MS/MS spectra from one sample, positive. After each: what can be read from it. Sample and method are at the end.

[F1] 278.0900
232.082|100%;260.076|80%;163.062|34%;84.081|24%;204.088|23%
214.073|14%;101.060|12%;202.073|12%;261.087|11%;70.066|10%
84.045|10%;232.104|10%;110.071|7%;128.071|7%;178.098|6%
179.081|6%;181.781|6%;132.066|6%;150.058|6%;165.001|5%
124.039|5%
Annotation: Low-mass fragments fit 128.071 C6H10NO2+, 101.060 C5H9O2+, 84.081 C5H10N+, 84.045 C4H6NO+, 70.066 C4H8N+. RT = 27 s

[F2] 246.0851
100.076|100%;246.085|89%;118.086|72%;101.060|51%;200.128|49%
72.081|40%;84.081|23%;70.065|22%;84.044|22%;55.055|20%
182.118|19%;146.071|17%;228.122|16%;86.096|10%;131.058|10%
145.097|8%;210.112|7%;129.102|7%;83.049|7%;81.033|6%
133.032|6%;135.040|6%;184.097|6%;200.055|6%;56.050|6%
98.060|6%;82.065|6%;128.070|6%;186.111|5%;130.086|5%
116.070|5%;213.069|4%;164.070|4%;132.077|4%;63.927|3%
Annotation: Low-mass fragments fit 146.071 C8H8N3+, 130.086 C6H12NO2+, 128.070 C6H10NO2+, 101.060 C5H9O2+, 100.076 C5H10NO+, 98.060 C5H8NO+, 84.081 C5H10N+, 84.044 C4H6NO+, 83.049 C5H7O+, 82.065 C5H8N+, 81.033 C5H5O+, 72.081 C4H10N+, 70.065 C4H8N+, 56.050 C3H6N+, 55.055 C4H7+. RT = 28 s

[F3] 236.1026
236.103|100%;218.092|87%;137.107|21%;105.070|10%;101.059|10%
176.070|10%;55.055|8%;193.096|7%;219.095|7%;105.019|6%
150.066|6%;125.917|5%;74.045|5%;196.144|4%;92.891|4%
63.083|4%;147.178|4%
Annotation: Ion C11H14N3O3+, likely [M+H]+ of C11H13N3O3; structure open. RT = 52 s.
Peaks:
- 236.103 = precursor
- 218.092 = C11H12N3O2+ (H2O lost)
- 193.096 = C10H13N2O2+ (HNCO lost)
- 176.070 = C10H10NO2+ (CH4N2O lost)
- 150.066 = C7H8N3O+ (C4H6O2 lost)
- 137.107 = C8H13N2+ (C3HNO3 lost)
- 105.070 = C8H9+ (C3H5N3O3 lost)
- 101.059 = C5H9O2+ (C6H5N3O lost)
- 55.055 = C4H7+ (C7H7N3O3 lost)

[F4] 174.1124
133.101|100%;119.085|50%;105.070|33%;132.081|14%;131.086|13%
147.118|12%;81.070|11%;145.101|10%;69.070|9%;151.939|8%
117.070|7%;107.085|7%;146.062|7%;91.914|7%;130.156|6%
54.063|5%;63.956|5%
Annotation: Tentative composition C8H16NO3+. This scan alone may not settle the call. Much of the strong signal is not assigned to this ion. RT = 156 s

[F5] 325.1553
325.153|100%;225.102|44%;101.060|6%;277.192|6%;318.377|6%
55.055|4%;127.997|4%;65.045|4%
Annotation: Low-mass fragments fit 101.060 C5H9O2+, 55.055 C4H7+. RT = 165 s

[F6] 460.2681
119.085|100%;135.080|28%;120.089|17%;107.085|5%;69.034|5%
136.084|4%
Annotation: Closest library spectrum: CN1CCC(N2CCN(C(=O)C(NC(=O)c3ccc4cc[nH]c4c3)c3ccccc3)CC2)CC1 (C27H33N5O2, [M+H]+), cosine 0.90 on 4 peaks; too weak to name it. Low-mass fragments fit 135.080 C9H11O+, 119.085 C9H11+, 107.085 C8H11+. RT = 334 s

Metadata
Sample origin: Rattus
Instrument: Q Exactive
Preparation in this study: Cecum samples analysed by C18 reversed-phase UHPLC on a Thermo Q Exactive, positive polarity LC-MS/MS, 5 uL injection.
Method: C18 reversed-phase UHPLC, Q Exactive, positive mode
Material: cecum
Project: SEED - Rat Cecum
